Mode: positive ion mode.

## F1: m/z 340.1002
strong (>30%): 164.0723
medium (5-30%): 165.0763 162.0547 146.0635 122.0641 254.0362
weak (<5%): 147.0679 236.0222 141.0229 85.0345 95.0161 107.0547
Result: Best ion formula, uncertain: C15H18NO8+. This scan alone may not settle the call. Some main peaks are unassigned, so the spectrum may be mixed. Elutes at 188 s.

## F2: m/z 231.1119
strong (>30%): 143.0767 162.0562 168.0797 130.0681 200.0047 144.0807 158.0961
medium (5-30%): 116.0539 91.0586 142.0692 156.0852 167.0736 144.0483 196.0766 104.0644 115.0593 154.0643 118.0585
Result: Ion C13H15N2O2+, likely [M+H]+ of C13H14N2O2; structure open. Some main peaks are unassigned, so the spectrum may be mixed. Elutes at 177 s.

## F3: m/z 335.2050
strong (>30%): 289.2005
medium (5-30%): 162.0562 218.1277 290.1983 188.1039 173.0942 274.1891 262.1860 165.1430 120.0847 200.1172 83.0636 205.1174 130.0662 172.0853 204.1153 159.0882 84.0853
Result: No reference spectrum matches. Formula candidates: C17H27N4O3+ (67% of fragment height). Mass differences fit CH2O2 to 289.2005. Low-mass fragments fit 130.0662 C9H8N+. Elutes at 184 s.

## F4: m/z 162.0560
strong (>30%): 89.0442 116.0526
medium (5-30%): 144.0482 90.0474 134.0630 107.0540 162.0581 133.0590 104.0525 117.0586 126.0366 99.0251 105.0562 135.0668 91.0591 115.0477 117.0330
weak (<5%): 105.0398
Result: Best ion formula, uncertain: C6H12NO2S+. May be an in-source fragment. Elutes at 169 s.

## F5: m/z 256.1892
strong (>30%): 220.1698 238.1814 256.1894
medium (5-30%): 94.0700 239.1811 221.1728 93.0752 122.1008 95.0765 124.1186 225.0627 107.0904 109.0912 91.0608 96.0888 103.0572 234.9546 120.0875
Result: The ion is C14H26NO3+. This scan alone may not settle the call. Elutes at 180 s.

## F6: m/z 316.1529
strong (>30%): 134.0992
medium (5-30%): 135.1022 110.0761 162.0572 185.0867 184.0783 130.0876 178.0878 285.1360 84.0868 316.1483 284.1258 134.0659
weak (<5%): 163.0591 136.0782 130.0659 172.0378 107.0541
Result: Best ion formula, uncertain: C18H22NO4+. Some main peaks are unassigned, so the spectrum may be mixed. Elutes at 166 s.

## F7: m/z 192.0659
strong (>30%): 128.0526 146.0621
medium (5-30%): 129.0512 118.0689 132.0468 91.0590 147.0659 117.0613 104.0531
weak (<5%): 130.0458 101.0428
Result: [M+H]+ of C7H13NO3S; best candidate, uncertain: N-acetyl-dl-methionine, CSCCC(NC(C)=O)C(=O)O. Likely class: Carboxylic acids and derivatives. Confidence 0.51. Elutes at 190 s.
Peak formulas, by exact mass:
  91.0590: C4H11S+
  104.0531: C4H10NS+
  118.0689: C5H12NS+
  128.0526: C6H10NS+
  132.0468: C5H10NOS+
Candidates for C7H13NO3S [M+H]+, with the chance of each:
  N-acetyl-dl-methionine, CSCCC(NC(C)=O)C(=O)O (51%)
  CC(=O)CNC(CCS)C(=O)O (5%)
  not listed (44%)

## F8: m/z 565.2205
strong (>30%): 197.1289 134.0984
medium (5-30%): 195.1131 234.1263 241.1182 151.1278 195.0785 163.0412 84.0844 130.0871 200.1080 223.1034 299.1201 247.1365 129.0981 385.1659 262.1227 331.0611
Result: [M+H]+ of C28H29F5N4O3; a weak lead is CNC(Cc1ccccc1)C(=O)N1CCCC1C(=O)NC(Cc1c[nH]c2ccccc12)C(=O)C(F)(F)C(F)(F)F or something close to it. This scan alone may not settle the call. Confidence 0.64. Elutes at 156 s.
Peak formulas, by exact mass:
  130.0871: C6H12NO2+
  134.0984: C6H13FNO+
  163.0412: C7H4FN4+
  223.1034: C12H13F2N2+
Candidates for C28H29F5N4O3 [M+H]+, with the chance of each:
  CNC(Cc1ccccc1)C(=O)N1CCCC1C(=O)NC(Cc1c[nH]c2ccccc12)C(=O)C(F)(F)C(F)(F)F (64%)
  not listed (36%)

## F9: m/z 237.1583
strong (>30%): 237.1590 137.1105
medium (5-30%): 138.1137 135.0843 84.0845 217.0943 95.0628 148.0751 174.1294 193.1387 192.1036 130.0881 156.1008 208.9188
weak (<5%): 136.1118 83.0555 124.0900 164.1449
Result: Best ion formula, uncertain: C13H21N2O2+. This scan alone may not settle the call. Elutes at 152 s.

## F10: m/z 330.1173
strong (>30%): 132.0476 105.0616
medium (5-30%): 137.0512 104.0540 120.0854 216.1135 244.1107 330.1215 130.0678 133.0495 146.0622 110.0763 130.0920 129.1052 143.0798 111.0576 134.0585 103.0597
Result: Best ion formula, uncertain: C15H16N5O4+. This scan alone may not settle the call. Some main peaks are unassigned, so the spectrum may be mixed. Elutes at 181 s.

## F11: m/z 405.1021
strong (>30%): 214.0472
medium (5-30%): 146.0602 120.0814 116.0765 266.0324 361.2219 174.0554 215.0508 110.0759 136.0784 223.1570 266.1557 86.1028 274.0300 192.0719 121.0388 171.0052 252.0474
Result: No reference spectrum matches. Formula candidates: C18H21N4O3S2+ (73% of fragment height). Low-mass fragments fit 120.0814 C8H10N+. Elutes at 193 s.

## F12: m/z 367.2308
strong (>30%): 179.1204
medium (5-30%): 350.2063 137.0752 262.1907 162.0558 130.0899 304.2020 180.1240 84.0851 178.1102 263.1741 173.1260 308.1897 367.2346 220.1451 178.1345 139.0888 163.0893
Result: Best ion formula, uncertain: C18H31N4O4+. This scan alone may not settle the call. Some main peaks are unassigned, so the spectrum may be mixed. Elutes at 176 s.

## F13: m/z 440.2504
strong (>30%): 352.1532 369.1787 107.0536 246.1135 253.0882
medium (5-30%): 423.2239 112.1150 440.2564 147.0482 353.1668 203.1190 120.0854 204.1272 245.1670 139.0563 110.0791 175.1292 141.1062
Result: Best ion formula, uncertain: C25H34N3O4+. Confidence 0.53. Elutes at 180 s.
Peak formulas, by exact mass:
  203.1190: C12H15N2O+
  204.1272: C12H16N2O+•
  245.1670: C15H21N2O+
  246.1135: C14H16NO3+
  253.0882: C16H13O3+
  352.1532: C21H22NO4+
  369.1787: C21H25N2O4+
  440.2564: precursor

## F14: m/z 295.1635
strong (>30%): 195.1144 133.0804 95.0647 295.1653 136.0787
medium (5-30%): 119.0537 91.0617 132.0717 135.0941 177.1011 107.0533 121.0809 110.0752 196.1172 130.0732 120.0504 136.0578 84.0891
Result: Ion C15H23N2O4+, likely [M+H]+ of C15H22N2O4; structure open. Some main peaks are unassigned, so the spectrum may be mixed. Elutes at 176 s.

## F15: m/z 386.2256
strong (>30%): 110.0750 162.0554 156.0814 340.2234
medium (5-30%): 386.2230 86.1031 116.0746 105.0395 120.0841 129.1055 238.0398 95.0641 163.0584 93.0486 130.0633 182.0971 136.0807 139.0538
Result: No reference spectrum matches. No formula scored well. Mass differences fit CH2O2 to 340.2234. Low-mass fragments fit 156.0814 C11H10N+. Elutes at 170 s.

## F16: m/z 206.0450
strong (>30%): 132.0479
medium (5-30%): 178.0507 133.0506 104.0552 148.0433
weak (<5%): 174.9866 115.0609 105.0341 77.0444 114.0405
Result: The ion is C10H8NO4+. This scan alone may not settle the call. Some main peaks are unassigned, so the spectrum may be mixed. Elutes at 156 s.

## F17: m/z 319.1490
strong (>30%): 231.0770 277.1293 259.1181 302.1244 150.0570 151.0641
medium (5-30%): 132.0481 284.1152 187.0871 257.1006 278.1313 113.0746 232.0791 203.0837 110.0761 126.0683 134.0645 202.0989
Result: Ion C14H19N6O3+, likely [M+H]+ of C14H18N6O3; structure open. This scan alone may not settle the call. Confidence 0.72. Elutes at 175 s.
Peak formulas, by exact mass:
  151.0641: C8H9NO2+•
  187.0871: C11H11N2O+
  231.0770: C12H11N2O3+
  259.1181: C13H15N4O2+
  277.1293: C13H17N4O3+
  284.1152: C14H14N5O2+
  302.1244: C14H16N5O3+

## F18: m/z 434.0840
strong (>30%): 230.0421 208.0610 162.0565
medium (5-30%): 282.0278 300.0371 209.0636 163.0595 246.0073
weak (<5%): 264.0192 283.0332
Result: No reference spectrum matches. Formula candidates: C15H20N3O10S+ (91% of fragment height). Elutes at 168 s.

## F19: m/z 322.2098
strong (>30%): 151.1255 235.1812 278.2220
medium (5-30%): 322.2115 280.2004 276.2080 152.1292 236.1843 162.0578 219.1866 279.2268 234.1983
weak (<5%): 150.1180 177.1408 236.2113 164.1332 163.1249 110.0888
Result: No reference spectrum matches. No formula scored well. Mass differences fit C2H2O to 280.2004, CO2 to 278.2220, CH2O2 to 276.2080. Elutes at 168 s.

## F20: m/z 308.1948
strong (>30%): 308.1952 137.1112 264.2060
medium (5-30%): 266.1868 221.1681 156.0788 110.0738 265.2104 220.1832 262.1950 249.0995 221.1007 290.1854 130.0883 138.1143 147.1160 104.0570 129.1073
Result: Ion C16H26N3O3+, likely [M+H]+ of C16H25N3O3; structure open. Confidence 0.86. Elutes at 146 s.
Peak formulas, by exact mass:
  147.1160: C11H15+
  220.1832: C15H24O+•
  264.2060: C15H26N3O+
  266.1868: C14H24N3O2+
  290.1854: C16H24N3O2+
  308.1952: precursor

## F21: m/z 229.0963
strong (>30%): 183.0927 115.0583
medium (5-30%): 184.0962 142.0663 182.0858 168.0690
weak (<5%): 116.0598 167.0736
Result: Ion C13H13N2O2+, likely [M+H]+ of C13H12N2O2; structure open. This scan alone may not settle the call. Confidence 0.84. Elutes at 185 s.
Peak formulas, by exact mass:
  142.0663: C10H8N+
  183.0927: C12H11N2+
Candidates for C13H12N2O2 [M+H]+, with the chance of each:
  CC1=NC(C(=O)O)Cc2c1[nH]c1ccccc21 (32%)
  CC1=NCC(C(=O)O)c2c1[nH]c1ccccc21 (4%)
  not listed (64%)

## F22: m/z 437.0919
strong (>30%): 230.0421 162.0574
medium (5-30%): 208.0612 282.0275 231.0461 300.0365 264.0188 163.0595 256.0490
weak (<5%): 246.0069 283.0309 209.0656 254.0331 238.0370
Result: Best ion formula, uncertain: C20H18N2NaO8+. Confidence 0.87. Elutes at 167 s.
Peak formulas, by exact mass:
  208.0612: C10H10NO4+
  230.0421: C10H9NNaO4+

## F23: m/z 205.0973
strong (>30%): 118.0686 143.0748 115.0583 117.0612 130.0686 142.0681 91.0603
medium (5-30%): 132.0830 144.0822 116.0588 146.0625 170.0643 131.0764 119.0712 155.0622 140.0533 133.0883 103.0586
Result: Best ion formula, uncertain: C11H13N2O2+. This scan alone may not settle the call. Some main peaks are unassigned, so the spectrum may be mixed. Elutes at 141 s.

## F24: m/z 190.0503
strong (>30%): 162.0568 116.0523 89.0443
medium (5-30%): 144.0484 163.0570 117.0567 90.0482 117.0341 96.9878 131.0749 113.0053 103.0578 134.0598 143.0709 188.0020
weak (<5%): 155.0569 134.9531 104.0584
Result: Reads as metal adduct ion. Confidence 0.68. Elutes at 161 s.

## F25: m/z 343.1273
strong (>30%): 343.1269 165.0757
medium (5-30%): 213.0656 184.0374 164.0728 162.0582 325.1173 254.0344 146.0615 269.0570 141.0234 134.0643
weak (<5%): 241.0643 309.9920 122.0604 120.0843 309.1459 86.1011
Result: Best ion formula, uncertain: C18H19N2O5+. Confidence 0.56. Elutes at 188 s.
Peak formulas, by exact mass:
  122.0604: C7H8NO+
  146.0615: C9H8NO+
  165.0757: C6H13O5+
  184.0374: C8H8O5+•
  213.0656: C12H9N2O2+
  269.0570: C14H9N2O4+
  325.1173: C18H17N2O4+
  343.1269: precursor
Candidates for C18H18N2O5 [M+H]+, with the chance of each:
  COc1ccc(NC(=O)C2CC(c3ccccc3O)=NO2)cc1OC (32%)
  COc1ccc(NC(=O)C2CC(c3cccc(O)c3)=NO2)cc1OC (in silico) (4%)
  not listed (64%)

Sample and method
Species: Mus musculus
Acquired on: maXis 4G
Time: time point 2
Extract: methanol-water (7:3)
Treatment: glycocholic acid gavage
Material: feces
Title: Bile acids gavage experiment
